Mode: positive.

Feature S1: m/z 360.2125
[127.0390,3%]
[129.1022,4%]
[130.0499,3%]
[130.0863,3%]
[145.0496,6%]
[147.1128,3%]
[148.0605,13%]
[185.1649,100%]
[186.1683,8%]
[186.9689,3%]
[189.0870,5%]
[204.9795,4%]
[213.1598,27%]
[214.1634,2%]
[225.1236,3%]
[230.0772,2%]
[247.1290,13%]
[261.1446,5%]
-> C16H30N3O6+; most likely C16H29N3O6 as [M+H]+. No structure assigned. Estimated probability 0.98. Observed at 0.6 min.
Possible structures for C16H29N3O6 [M+H]+ (probability): Leu-Val-Glu, CC(C)CC(N)C(=O)NC(C(=O)NC(CCC(=O)O)C(=O)O)C(C)C: 0.07 | Ile-Val-Glu, CCC(C)C(N)C(=O)NC(C(=O)NC(CCC(=O)O)C(=O)O)C(C)C: 0.05 | none of these: 0.88
Assigned peaks: m/z 261.1446 C11H21N2O5+ (loss of C5H9NO) | m/z 247.1290 C10H19N2O5+ | m/z 213.1598 C11H21N2O2+ | m/z 189.0870 C7H13N2O4+ | m/z 185.1649 C10H21N2O+ | m/z 148.0605 C5H10NO4+ | m/z 145.0496 C6H9O4+

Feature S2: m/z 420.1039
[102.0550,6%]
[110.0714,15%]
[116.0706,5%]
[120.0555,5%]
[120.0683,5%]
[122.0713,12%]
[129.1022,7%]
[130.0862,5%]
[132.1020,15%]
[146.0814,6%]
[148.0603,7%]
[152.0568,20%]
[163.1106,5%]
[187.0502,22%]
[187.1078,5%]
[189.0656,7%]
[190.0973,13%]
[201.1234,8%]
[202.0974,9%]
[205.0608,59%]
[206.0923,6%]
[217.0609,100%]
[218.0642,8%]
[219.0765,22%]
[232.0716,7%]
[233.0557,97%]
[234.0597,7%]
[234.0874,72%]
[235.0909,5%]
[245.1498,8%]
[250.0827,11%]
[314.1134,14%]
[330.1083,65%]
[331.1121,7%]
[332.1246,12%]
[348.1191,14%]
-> Tentative formulas, best first: C18H18N3O9+, score 0.84. Top candidate: [M+H]+ of C18H17N3O9. Assuming C18H18N3O9+: assigned ions: 348.1191 C16H18N3O6+, 332.1246 C16H18N3O5+, 330.1083 C16H16N3O5+, 314.1134 C16H16N3O4+, 250.0827 C11H12N3O4+, 234.0874 C11H12N3O3+, 233.0557 C11H9N2O4+, 232.0716 C11H10N3O3+, 219.0765 C11H11N2O3+, 217.0609 C11H9N2O3+, 206.0923 C10H12N3O2+, 205.0608 C10H9N2O3+, 202.0974 C11H12N3O+, 190.0973 C10H12N3O+, 189.0656 C10H9N2O2+, 187.0502 C10H7N2O2+, 148.0603 C5H10NO4+, 146.0814 C6H12NO3+, 130.0862 C6H12NO2+, 122.0713 C6H8N3+, 120.0555 C6H6N3+, 116.0706 C5H10NO2+, 110.0714 C5H8N3+, 102.0550 C4H8NO2+. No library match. Observed at 0.6 min.

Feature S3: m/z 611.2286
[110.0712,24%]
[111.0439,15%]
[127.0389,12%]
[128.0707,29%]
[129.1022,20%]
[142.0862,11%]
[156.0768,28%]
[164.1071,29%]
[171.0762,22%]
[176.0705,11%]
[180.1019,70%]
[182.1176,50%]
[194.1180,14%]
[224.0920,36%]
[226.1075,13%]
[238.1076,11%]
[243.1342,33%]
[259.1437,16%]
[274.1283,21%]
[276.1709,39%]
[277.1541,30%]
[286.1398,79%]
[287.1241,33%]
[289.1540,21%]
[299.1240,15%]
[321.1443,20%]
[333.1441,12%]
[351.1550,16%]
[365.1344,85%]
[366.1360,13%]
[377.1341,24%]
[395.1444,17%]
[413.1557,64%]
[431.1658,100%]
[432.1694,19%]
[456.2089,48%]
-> Losses from the precursor: C6H12O6 to 431.1658, C12H20O10 to 287.1241. Fragments with one fitting formula: 171.0762 C7H11N2O3+, 164.1071 C10H14NO+, 156.0768 C6H10N3O2+, 142.0862 C7H12NO2+, 129.1022 C6H13N2O+, 128.0707 C6H10NO2+, 127.0389 C6H7O3+, 111.0439 C6H7O2+, 110.0712 C5H8N3+. No formula scored well. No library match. Observed at 0.6 min.

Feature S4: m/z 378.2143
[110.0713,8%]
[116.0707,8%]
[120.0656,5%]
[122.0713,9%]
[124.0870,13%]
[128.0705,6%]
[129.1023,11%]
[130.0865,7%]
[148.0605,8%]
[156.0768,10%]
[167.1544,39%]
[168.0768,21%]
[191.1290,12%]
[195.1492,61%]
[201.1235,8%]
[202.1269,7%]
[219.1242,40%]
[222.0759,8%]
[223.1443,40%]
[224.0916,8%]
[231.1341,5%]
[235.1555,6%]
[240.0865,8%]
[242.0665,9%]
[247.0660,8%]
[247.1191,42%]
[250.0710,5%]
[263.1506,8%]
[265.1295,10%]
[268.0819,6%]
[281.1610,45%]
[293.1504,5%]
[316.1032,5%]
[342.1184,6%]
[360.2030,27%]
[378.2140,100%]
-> Ion formula probably C18H28N5O4+. Estimated probability 0.89. Observed at 0.6 min.
Assigned peaks: m/z 378.2140 C18H28N5O4+ precursor | m/z 360.2030 C18H26N5O3+ (loss of H2O) | m/z 293.1504 C15H21N2O4+ (loss of C3H7N3) | m/z 281.1610 C13H21N4O3+ (loss of C5H7NO) | m/z 265.1295 C12H17N4O3+ | m/z 263.1506 C13H19N4O2+ | m/z 247.1191 C12H15N4O2+ | m/z 235.1555 C12H19N4O+ | m/z 231.1341 C10H19N2O4+ | m/z 224.0916 C11H14NO4+ | m/z 223.1443 C12H19N2O2+ | m/z 222.0759 C11H12NO4+ | m/z 219.1242 C11H15N4O+ | m/z 201.1235 C9H17N2O3+ | m/z 195.1492 C11H19N2O+ | m/z 191.1290 C10H15N4+ | m/z 168.0768 C7H10N3O2+ | m/z 167.1544 C10H19N2+ | m/z 156.0768 C6H10N3O2+ | m/z 148.0605 C5H10NO4+ | m/z 130.0865 C6H12NO2+ | m/z 129.1023 C6H13N2O+ | m/z 128.0705 C6H10NO2+ | m/z 124.0870 C6H10N3+ | m/z 122.0713 C6H8N3+ | m/z 120.0656 C4H10NO3+ | m/z 116.0707 C5H10NO2+ | m/z 110.0713 C5H8N3+

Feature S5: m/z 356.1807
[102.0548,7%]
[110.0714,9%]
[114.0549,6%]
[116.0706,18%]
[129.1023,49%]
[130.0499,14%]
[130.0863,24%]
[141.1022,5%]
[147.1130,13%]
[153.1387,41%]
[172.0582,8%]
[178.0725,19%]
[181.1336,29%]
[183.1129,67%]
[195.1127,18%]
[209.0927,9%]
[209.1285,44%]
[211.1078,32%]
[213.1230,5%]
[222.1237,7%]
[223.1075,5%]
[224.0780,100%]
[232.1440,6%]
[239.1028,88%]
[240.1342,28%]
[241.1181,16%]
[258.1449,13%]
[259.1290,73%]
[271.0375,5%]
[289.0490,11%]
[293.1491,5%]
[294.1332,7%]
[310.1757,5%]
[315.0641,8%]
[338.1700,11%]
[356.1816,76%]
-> C16H26N3O6+; most likely C16H25N3O6 as [M+H]+. No structure assigned. Estimated probability 0.97. Observed at 0.7 min.
Assigned peaks: m/z 356.1816 C16H26N3O6+ precursor | m/z 338.1700 C16H24N3O5+ (loss of H2O) | m/z 310.1757 C15H24N3O4+ (loss of CH2O2) | m/z 294.1332 C15H20NO5+ (loss of CH6N2O) | m/z 293.1491 C15H21N2O4+ (loss of CH5NO2) | m/z 259.1290 C11H19N2O5+ (loss of C5H7NO) | m/z 258.1449 C11H20N3O4+ (loss of C5H6O2) | m/z 241.1181 C11H17N2O4+ | m/z 240.1342 C11H18N3O3+ | m/z 239.1028 C11H15N2O4+ | m/z 232.1440 C13H18N3O+ | m/z 223.1075 C11H15N2O3+ | m/z 222.1237 C11H16N3O2+ | m/z 213.1230 C10H17N2O3+ | m/z 211.1078 C10H15N2O3+ | m/z 209.1285 C11H17N2O2+ | m/z 209.0927 C10H13N2O3+ | m/z 195.1127 C10H15N2O2+ | m/z 183.1129 C9H15N2O2+ | m/z 181.1336 C10H17N2O+ | m/z 153.1387 C9H17N2+ | m/z 147.1130 C6H15N2O2+ | m/z 141.1022 C7H13N2O+ | m/z 130.0863 C6H12NO2+ | m/z 130.0499 C5H8NO3+ | m/z 129.1023 C6H13N2O+ | m/z 116.0706 C5H10NO2+ | m/z 114.0549 C5H8NO2+ | m/z 110.0714 C5H8N3+ | m/z 102.0548 C4H8NO2+

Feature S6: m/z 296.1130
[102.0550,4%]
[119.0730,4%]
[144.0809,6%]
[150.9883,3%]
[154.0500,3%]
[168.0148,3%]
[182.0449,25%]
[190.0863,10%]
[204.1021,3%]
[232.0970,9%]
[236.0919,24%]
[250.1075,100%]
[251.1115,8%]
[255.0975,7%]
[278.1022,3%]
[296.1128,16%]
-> Tentatively 2-[[(1R)-1-carboxy-2-phenylethyl]amino]pentanedioic acid, O=C(O)CCC(NC(Cc1ccccc1)C(=O)O)C(=O)O (C14H17NO6, [M+H]+). Estimated probability 0.56. Observed at 0.7 min.
Possible structures for C14H17NO6 [M+H]+ (probability): 2-[[(1R)-1-carboxy-2-phenylethyl]amino]pentanedioic acid, O=C(O)CCC(NC(Cc1ccccc1)C(=O)O)C(=O)O: 0.56 | 2-[(1-carboxy-3-phenylpropyl)amino]butanedioic acid, O=C(O)CC(NC(CCc1ccccc1)C(=O)O)C(=O)O: 0.04 | none of these: 0.40
Assigned peaks: m/z 296.1128 C14H18NO6+ precursor | m/z 250.1075 C13H16NO4+ (loss of CH2O2) | m/z 236.0919 C12H14NO4+ (loss of C2H4O2) | m/z 232.0970 C13H14NO3+ (loss of CH2O2 + H2O) | m/z 190.0863 C11H12NO2+ | m/z 182.0449 C8H8NO4+ | m/z 144.0809 C10H10N+

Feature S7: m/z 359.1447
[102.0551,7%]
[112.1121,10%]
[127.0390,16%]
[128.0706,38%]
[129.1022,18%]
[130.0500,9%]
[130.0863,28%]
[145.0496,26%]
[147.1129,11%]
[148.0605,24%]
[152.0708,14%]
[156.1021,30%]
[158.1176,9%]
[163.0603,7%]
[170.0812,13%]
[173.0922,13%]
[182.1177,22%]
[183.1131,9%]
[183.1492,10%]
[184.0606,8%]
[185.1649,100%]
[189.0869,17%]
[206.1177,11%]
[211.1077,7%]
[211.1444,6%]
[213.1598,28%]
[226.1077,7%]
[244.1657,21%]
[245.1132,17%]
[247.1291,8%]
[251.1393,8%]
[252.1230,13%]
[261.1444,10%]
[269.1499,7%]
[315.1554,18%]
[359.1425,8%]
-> Losses from the precursor: CO2 to 315.1554. Tentative formulas, best first: C15H23N2O8+, score 0.71. Assuming C15H23N2O8+: main product ions: 315.1554 C14H23N2O6+, 269.1499 C13H21N2O4+, 261.1444 C11H21N2O5+, 252.1230 C13H18NO4+, 251.1393 C13H19N2O3+, 247.1291 C10H19N2O5+, 245.1132 C10H17N2O5+, 226.1077 C11H16NO4+, 213.1598 C11H21N2O2+, 211.1444 C11H19N2O2+, 211.1077 C10H15N2O3+, 206.1177 C12H16NO2+, 189.0869 C7H13N2O4+, 184.0606 C8H10NO4+, 183.1492 C10H19N2O+, 183.1131 C9H15N2O2+, 182.1177 C10H16NO2+, 173.0922 C7H13N2O3+, 170.0812 C8H12NO3+, 163.0603 C6H11O5+, 158.1176 C8H16NO2+, 156.1021 C8H14NO2+, 152.0708 C8H10NO2+, 148.0605 C5H10NO4+, 147.1129 C6H15N2O2+, 145.0496 C6H9O4+, 130.0863 C6H12NO2+, 130.0500 C5H8NO3+, 129.1022 C6H13N2O+, 128.0706 C6H10NO2+, 127.0390 C6H7O3+, 112.1121 C7H14N+, 102.0551 C4H8NO2+. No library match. Observed at 0.7 min.

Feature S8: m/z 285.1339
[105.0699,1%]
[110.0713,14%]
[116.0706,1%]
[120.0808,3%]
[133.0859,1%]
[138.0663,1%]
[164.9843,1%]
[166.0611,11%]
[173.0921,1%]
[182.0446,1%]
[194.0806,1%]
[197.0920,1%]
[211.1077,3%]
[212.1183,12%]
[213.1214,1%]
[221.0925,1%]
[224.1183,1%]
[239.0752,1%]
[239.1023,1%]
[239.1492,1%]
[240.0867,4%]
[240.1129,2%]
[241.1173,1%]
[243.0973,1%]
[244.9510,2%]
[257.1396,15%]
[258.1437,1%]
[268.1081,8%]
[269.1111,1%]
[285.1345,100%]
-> [M+H]+ of C15H16N4O2; a weak lead is CYCLO(-HIS-PHE), O=C1NC(Cc2cnc[nH]2)C(=O)NC1Cc1ccccc1 or something close to it. Estimated probability 0.64. Observed at 0.9 min.
Possible structures (probability): CYCLO(-HIS-PHE), O=C1NC(Cc2cnc[nH]2)C(=O)NC1Cc1ccccc1 as [M+H]+: 0.64 | Phe-his, NC(Cc1ccccc1)C(=O)NC(Cc1cnc[nH]1)C(=O)O as [M+H-H2O]+: 0.07 | none of these: 0.29
Assigned peaks: m/z 285.1345 C15H17N4O2+ precursor | m/z 268.1081 C15H14N3O2+ (loss of NH3) | m/z 257.1396 C14H17N4O+ (loss of CO) | m/z 240.1129 C14H14N3O+ (loss of CH3NO) | m/z 224.1183 C14H14N3+ (loss of CH3NO2) | m/z 212.1183 C13H14N3+ (loss of C2H3NO2) | m/z 166.0611 C7H8N3O2+ | m/z 138.0663 C6H8N3O+ | m/z 120.0808 C8H10N+ | m/z 116.0706 C5H10NO2+ | m/z 110.0713 C5H8N3+ | m/z 105.0699 C8H9+

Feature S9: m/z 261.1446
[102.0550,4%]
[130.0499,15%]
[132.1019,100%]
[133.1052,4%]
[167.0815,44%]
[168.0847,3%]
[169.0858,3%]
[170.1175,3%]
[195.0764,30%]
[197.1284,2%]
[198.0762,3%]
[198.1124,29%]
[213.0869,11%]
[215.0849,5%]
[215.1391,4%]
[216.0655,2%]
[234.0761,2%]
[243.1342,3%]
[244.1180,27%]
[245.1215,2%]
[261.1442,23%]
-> Likely gamma-Glutamylleucine, CC(C)CC(NC(=O)CCC(N)C(=O)O)C(=O)O or a close isomer (C11H20N2O5, [M+H]+). Estimated probability 0.71. Observed at 1.0 min.
Possible structures for C11H20N2O5 [M+H]+ (probability): gamma-Glutamylleucine, CC(C)CC(NC(=O)CCC(N)C(=O)O)C(=O)O: 0.28 | gamma-Glu-Ile, CCC(C)C(NC(=O)CCC(N)C(=O)O)C(=O)O: 0.09 | none of these: 0.63
Assigned peaks: m/z 261.1442 C11H21N2O5+ precursor | m/z 244.1180 C11H18NO5+ (loss of NH3) | m/z 213.0869 C9H13N2O4+ (loss of C2H8O) | m/z 198.1124 C10H16NO3+ (loss of CH5NO2) | m/z 195.0764 C9H11N2O3+ (loss of C2H10O2) | m/z 167.0815 C8H11N2O2+ (loss of C3H10O3) | m/z 132.1019 C6H14NO2+ | m/z 130.0499 C5H8NO3+ | m/z 102.0550 C4H8NO2+

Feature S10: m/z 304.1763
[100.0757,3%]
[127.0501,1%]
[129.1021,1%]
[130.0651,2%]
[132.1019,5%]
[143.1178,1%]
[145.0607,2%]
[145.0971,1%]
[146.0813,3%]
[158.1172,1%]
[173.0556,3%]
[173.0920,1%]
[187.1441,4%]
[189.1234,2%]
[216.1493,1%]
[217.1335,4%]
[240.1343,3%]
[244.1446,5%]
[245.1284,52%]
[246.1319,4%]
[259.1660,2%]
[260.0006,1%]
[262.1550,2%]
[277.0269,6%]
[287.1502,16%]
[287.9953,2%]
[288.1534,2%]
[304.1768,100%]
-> [M+H]+ of C15H21N5O2; a weak lead is N=C(N)NCCCC1NC(=O)C(Cc2ccccc2)NC1=O or something close to it. Likely class: Carboxylic acids and derivatives. Estimated probability 0.63. Observed at 1.0 min.
Possible structures for C15H21N5O2 [M+H]+ (probability): N=C(N)NCCCC1NC(=O)C(Cc2ccccc2)NC1=O: 0.63 | none of these: 0.37
Assigned peaks: m/z 304.1768 C15H22N5O2+ precursor | m/z 287.1502 C15H19N4O2+ (loss of NH3) | m/z 245.1284 C14H17N2O2+ (loss of CH5N3) | m/z 244.1446 C14H18N3O+ (loss of CH4N2O) | m/z 217.1335 C13H17N2O+ (loss of C2H5N3O) | m/z 187.1441 C9H19N2O2+ | m/z 132.1019 C6H14NO2+ | m/z 100.0757 C5H10NO+

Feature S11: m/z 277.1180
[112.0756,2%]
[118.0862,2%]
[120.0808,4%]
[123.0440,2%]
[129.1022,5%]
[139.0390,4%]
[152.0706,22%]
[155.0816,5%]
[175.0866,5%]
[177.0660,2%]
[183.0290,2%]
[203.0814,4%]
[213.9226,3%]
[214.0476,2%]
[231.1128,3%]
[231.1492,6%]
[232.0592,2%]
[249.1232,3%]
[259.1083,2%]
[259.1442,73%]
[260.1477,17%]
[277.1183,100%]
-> The ion is C14H17N2O4+. Observed at 1.0 min.

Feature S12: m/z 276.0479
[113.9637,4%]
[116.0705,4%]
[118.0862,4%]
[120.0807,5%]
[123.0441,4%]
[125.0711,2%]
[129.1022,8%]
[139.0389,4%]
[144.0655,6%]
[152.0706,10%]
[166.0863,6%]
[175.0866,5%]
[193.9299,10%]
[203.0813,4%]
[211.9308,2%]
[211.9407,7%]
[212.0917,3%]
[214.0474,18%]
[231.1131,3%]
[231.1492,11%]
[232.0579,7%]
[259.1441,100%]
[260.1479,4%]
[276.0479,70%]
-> The ion is C11H11NNaO6+. Another ion of the same compound would help confirm this. Observed at 1.1 min.

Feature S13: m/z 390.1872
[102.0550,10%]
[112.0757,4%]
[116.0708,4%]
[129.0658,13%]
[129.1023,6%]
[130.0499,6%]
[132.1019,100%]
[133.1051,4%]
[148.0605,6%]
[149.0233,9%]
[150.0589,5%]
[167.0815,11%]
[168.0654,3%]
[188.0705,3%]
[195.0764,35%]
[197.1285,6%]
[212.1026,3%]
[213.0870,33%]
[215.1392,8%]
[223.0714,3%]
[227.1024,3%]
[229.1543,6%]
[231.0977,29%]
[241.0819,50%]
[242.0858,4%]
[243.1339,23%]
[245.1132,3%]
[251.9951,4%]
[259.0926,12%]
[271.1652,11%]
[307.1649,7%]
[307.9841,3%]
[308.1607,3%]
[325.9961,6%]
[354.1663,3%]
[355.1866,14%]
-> [M+H]+ of C16H27N3O8; a weak lead is Glu-Ile-Glu, CCC(C)C(NC(=O)C(N)CCC(=O)O)C(=O)NC(CCC(=O)O)C(=O)O or something close to it. Estimated probability 0.51. Observed at 1.2 min.
Assigned peaks: m/z 271.1652 C13H23N2O4+ | m/z 259.0926 C10H15N2O6+ | m/z 243.1339 C11H19N2O4+ | m/z 241.0819 C10H13N2O5+ | m/z 231.0977 C9H15N2O5+ | m/z 229.1543 C11H21N2O3+ | m/z 215.1392 C10H19N2O3+ | m/z 213.0870 C9H13N2O4+ | m/z 197.1285 C10H17N2O2+ | m/z 195.0764 C9H11N2O3+ | m/z 167.0815 C8H11N2O2+ | m/z 149.0233 C8H5O3+ | m/z 148.0605 C5H10NO4+ | m/z 132.1019 C6H14NO2+ | m/z 130.0499 C5H8NO3+ | m/z 129.1023 C6H13N2O+ | m/z 129.0658 C5H9N2O2+ | m/z 116.0708 C5H10NO2+ | m/z 112.0757 C6H10NO+ | m/z 102.0550 C4H8NO2+

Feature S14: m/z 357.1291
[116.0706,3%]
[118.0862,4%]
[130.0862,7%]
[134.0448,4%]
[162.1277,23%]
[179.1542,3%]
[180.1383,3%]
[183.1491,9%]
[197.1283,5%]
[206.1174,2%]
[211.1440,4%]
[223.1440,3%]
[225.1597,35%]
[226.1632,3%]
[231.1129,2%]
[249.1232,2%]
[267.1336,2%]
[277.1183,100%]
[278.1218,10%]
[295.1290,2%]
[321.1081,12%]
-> Losses from the precursor: 2 H2O to 321.1081. Tentative formulas, best first: C15H21N2O8+, score 0.69. Top candidate: [M+H]+ of C15H20N2O8. Assuming C15H21N2O8+: main product ions: 321.1081 C15H17N2O6+, 277.1183 C14H17N2O4+, 225.1597 C12H21N2O2+, 197.1283 C10H17N2O2+, 162.1277 C11H16N+, 130.0862 C6H12NO2+, 118.0862 C5H12NO2+. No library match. Observed at 1.4 min.

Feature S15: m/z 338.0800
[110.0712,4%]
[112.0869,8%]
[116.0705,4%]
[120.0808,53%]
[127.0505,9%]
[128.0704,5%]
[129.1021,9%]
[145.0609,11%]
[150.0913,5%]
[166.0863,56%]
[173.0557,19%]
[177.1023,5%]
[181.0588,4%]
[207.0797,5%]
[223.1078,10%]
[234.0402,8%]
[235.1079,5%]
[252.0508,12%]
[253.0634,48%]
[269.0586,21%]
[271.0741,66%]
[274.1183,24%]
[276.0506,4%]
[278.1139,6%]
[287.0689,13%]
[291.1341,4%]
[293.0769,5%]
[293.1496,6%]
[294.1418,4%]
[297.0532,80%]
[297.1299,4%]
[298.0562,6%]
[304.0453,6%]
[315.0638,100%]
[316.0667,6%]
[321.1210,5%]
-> Fragments with one fitting formula: 173.0557 C6H9N2O4+, 145.0609 C5H9N2O3+, 129.1021 C6H13N2O+, 128.0704 C6H10NO2+, 127.0505 C5H7N2O2+, 120.0808 C8H10N+, 112.0869 C5H10N3+. No formula scored well. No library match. Observed at 1.5 min.

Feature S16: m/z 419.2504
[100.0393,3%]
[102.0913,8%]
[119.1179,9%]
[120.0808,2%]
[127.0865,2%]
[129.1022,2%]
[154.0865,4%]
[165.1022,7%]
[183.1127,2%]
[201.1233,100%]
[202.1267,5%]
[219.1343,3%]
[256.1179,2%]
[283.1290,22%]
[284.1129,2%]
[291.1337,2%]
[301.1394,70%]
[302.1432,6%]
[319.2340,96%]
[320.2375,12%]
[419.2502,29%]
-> Tentatively bisucaberin B, NCCCCCN(O)C(=O)CCC(=O)NCCCCCN(O)C(=O)CCC(=O)O (C18H34N4O7, [M+H]+). Estimated probability 0.60. Observed at 1.6 min.
Possible structures for C18H34N4O7 [M+H]+ (probability): bisucaberin B, NCCCCCN(O)C(=O)CCC(=O)NCCCCCN(O)C(=O)CCC(=O)O: 0.60 | none of these: 0.40
Assigned peaks: m/z 419.2502 C18H35N4O7+ precursor | m/z 319.2340 C14H31N4O4+ | m/z 301.1394 C13H21N2O6+ | m/z 201.1233 C9H17N2O3+ | m/z 165.1022 C9H13N2O+ | m/z 154.0865 C8H12NO2+ | m/z 119.1179 C5H15N2O+ | m/z 102.0913 C5H12NO+

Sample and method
Organism: Streptomyces sp. BK387
MS platform: Q Exactive
Study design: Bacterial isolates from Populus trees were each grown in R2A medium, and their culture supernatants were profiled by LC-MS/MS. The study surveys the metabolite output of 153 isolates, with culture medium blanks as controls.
Sample metadata: extract: methanol-water (1:1); material: culture supernatant; strain: Streptomyces sp. BK387; medium: R2A; method: C18 reverse phase, positive mode, Q Exactive
Study: Populus trees 153 microbial isolates
Tags: Populus tree, Plant-microbiome
Accession: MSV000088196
